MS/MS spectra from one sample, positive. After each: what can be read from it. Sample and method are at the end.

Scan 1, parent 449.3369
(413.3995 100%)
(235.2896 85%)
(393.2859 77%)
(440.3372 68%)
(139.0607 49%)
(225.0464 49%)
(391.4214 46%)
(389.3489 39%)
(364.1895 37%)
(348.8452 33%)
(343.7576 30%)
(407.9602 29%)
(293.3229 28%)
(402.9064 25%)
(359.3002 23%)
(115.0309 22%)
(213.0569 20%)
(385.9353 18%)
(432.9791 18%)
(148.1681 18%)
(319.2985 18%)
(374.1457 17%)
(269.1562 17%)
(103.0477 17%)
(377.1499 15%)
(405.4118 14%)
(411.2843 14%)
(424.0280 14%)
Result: Ion formula C26H45N2O4+; adduct and structure open. This scan alone may not settle the call. Much of the strong signal is not assigned to this ion. Retention 704 s.

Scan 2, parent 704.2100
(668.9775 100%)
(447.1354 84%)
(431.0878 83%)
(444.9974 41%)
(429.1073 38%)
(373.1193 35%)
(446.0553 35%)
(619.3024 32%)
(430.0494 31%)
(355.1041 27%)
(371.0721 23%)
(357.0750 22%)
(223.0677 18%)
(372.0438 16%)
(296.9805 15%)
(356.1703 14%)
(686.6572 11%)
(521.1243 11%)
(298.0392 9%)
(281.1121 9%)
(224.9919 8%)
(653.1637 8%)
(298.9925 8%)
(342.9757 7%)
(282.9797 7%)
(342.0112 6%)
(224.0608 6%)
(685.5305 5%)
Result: Likely siloxane background ion. This scan alone may not settle the call. Retention 711 s.

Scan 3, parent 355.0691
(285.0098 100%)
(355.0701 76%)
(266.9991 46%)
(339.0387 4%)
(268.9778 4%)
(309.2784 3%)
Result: Likely siloxane background ion. Retention 717 s.

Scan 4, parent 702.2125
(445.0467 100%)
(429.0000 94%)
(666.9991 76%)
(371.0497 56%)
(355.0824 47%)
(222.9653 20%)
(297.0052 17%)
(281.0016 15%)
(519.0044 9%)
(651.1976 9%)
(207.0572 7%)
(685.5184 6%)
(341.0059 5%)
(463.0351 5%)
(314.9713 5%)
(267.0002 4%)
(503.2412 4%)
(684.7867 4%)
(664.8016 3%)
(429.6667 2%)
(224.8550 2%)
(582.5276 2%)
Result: Likely siloxane background ion. This scan alone may not settle the call. Retention 720 s.

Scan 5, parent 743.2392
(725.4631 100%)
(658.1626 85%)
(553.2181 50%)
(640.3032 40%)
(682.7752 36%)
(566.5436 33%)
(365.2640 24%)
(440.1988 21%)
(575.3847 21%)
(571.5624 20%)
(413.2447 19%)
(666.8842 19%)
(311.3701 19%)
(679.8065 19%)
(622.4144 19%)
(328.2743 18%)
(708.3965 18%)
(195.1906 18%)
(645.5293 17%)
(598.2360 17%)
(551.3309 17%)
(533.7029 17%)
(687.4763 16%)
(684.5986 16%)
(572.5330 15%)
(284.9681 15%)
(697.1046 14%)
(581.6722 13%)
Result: Best ion formula, uncertain: C33H43O19+. This scan alone may not settle the call. Much of the strong signal is not assigned to this ion. Retention 721 s.

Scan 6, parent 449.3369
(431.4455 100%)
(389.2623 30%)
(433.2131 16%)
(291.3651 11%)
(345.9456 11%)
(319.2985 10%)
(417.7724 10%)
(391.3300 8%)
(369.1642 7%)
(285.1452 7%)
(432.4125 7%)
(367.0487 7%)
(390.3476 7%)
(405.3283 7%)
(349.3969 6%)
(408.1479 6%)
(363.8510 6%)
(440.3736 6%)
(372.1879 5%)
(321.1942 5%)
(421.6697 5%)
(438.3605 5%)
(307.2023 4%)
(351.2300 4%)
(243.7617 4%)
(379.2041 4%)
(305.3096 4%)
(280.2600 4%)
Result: Best ion formula, uncertain: C26H45N2O4+. This scan alone may not settle the call. Much of the strong signal is not assigned to this ion. Retention 723 s.

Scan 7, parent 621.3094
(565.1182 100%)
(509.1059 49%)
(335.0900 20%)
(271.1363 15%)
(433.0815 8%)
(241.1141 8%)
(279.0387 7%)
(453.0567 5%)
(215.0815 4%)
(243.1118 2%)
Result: Ion formula C33H51O7P2+; adduct and structure open. This scan alone may not settle the call. Much of the strong signal is not assigned to this ion. Retention 725 s.

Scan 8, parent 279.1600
(149.0234 100%) = C8H5O3+
(223.0520 99%)
(215.1432 13%) = C15H19O+
(205.0416 8%)
(159.0803 6%) = C11H11O+
(227.0834 4%)
(279.1630 3%)
(197.1327 3%)
Result: [M+H]+ of C16H22O4; a weak lead is Dibutyl phthalate, CCCCOC(=O)c1ccccc1C(=O)OCCCC or something close to it. Likely class: Benzene and substituted derivatives. Retention 730 s.
Chance of each structure for C16H22O4 [M+H]+: Dibutyl phthalate, CCCCOC(=O)c1ccccc1C(=O)OCCCC 0.52; Diisobutyl phthalate, CC(C)COC(=O)c1ccccc1C(=O)OCC(C)C 0.09; Octyl hydrogen phthalate, CCCCCCCCOC(=O)c1ccccc1C(=O)O 0.04; none of these 0.35

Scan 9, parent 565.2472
(509.1855 100%) = C25H35O7P2+
(223.0523 70%) = C11H12O3P+
(279.1146 58%) = C15H20O3P+
(453.1230 57%) = C21H27O7P2+
(215.1435 36%) = C15H19O+
(271.2060 36%) = C19H27O+
(104.1069 32%)
(565.2497 29%) = C29H43O7P2+ (precursor)
(335.1772 18%) = C19H28O3P+
(397.0603 11%) = C17H19O7P2+
(159.0806 9%) = C11H11O+
(377.0914 9%) = C15H23O7P2+
(297.1254 8%) = C15H22O4P+
(213.1639 8%) = C16H21+
(193.0413 7%)
(241.0628 6%) = C11H14O4P+
(243.1756 6%)
(184.0738 5%)
(231.0783 3%)
(175.0161 3%)
(197.1334 3%)
(205.0414 2%)
Result: Best ion formula, uncertain: C29H43O7P2+. Retention 735 s.

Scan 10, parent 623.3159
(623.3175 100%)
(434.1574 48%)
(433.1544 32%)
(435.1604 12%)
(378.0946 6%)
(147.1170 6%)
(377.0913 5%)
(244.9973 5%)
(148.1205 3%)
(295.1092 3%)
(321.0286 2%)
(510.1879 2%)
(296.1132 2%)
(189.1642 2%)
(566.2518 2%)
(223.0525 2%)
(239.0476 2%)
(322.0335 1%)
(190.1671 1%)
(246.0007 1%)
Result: Best ion formula, uncertain: C33H51O7P2+. What was isolated is the M+2 isotope of that ion. Retention 736 s.

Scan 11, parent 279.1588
(149.0234 100%) = C8H5O3+
(223.0521 16%)
Result: C16H23O4+; most likely C16H22O4 as [M+H]+. No structure assigned. Likely class: Benzene and substituted derivatives. Retention 737 s.
Chance of each structure for C16H22O4 [M+H]+: Dibutyl phthalate, CCCCOC(=O)c1ccccc1C(=O)OCCCC 0.32; Diisobutyl phthalate, CC(C)COC(=O)c1ccccc1C(=O)OCC(C)C 0.09; MEHP, CCCCC(CC)COC(=O)c1ccccc1C(=O)O 0.07; Octyl hydrogen phthalate, CCCCCCCCOC(=O)c1ccccc1C(=O)O 0.07; none of these 0.45

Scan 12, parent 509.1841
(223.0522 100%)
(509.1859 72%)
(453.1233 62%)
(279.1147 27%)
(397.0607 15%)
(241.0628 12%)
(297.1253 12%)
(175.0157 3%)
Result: Likely metal adduct ion. Retention 739 s.

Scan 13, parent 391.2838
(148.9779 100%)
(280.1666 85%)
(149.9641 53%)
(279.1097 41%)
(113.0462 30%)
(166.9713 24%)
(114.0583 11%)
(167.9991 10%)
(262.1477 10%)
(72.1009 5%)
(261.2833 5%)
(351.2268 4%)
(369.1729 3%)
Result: Best ion formula, uncertain: C24H39O4+. This scan alone may not settle the call. Much of the strong signal is not assigned to this ion. Retention 739 s.

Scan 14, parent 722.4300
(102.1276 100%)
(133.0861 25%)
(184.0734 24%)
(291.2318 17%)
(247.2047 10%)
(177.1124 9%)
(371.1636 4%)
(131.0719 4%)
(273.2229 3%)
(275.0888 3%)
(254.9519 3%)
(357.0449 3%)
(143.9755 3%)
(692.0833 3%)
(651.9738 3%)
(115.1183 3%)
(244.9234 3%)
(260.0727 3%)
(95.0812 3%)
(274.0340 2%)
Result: By mass alone: 133.0861 C6H13O3+, 102.1276 C6H16N+. Often a marker: 133.0861 (polyethylene glycol unit); isomers are possible. Retention 743 s.

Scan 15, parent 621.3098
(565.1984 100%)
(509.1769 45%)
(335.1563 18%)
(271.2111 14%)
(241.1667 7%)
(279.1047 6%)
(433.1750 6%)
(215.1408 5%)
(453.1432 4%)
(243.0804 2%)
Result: Ion formula C33H51O7P2+; adduct and structure open. This scan alone may not settle the call. Much of the strong signal is not assigned to this ion. Retention 745 s.

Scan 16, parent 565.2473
(509.1855 100%) = C25H35O7P2+
(223.0520 69%) = C11H12O3P+
(279.1145 67%) = C15H20O3P+
(271.2059 58%) = C19H27O+
(453.1223 57%) = C21H27O7P2+
(565.2484 49%) = C29H43O7P2+ (precursor)
(215.1431 43%) = C15H19O+
(104.1068 35%)
(335.1771 30%) = C19H28O3P+
(159.0805 16%) = C11H11O+
(377.0913 14%) = C15H23O7P2+
(213.1640 12%) = C16H21+
(397.0607 10%) = C17H19O7P2+
(297.1254 10%) = C15H22O4P+
(193.0409 9%)
(243.1754 7%) = C17H23O+
(241.0629 7%) = C11H14O4P+
(184.0732 6%)
(231.0785 4%) = C10H16O4P+
(197.1323 4%)
(241.1942 4%)
(205.0419 3%)
(121.1004 3%)
(175.0170 3%)
(281.1289 3%)
(321.0296 3%)
(503.2823 3%)
(133.0859 2%)
Result: Best ion formula, uncertain: C29H43O7P2+. Retention 749 s.

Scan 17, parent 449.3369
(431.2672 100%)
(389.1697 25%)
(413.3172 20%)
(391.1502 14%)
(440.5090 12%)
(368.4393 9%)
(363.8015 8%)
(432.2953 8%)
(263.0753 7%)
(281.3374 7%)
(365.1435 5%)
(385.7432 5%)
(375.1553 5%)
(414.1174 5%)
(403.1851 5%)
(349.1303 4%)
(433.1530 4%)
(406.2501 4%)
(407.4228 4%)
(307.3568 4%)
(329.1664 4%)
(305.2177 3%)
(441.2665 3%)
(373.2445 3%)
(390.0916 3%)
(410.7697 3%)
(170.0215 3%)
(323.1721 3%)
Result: Best ion formula, uncertain: C26H45N2O4+. This scan alone may not settle the call. Much of the strong signal is not assigned to this ion. Retention 753 s.

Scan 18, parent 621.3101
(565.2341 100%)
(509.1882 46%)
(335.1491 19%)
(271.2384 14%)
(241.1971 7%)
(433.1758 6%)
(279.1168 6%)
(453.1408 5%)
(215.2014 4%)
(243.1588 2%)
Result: Ion formula C33H51O7P2+; adduct and structure open. This scan alone may not settle the call. Much of the strong signal is not assigned to this ion. Retention 755 s.

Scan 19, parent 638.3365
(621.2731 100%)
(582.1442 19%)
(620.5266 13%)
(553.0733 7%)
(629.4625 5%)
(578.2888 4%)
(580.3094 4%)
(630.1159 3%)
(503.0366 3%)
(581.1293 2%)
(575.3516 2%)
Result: Best ion formula, uncertain: C33H54NO7P2+. This ion alone may not settle the call. Much of the strong signal is not assigned to this ion. Retention 756 s.

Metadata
Organism or sample type: Homo sapiens
Instrument: LTQ Velos ETD
Method: LC-MS/MS lipidomics, positive mode
Clinical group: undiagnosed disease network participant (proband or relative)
Material: blood plasma
Project: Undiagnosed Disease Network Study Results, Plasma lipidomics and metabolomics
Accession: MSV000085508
